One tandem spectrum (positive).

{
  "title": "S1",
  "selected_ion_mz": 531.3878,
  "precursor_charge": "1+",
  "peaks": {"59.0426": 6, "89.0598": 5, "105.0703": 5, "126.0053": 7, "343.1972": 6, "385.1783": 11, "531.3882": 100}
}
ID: Ion formula C27H56NaO8+; adduct and structure open. Another ion of the same compound would help confirm this. RT = 6.2 min

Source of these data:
Organism: Homo sapiens
Acquired on: Q Exactive
Study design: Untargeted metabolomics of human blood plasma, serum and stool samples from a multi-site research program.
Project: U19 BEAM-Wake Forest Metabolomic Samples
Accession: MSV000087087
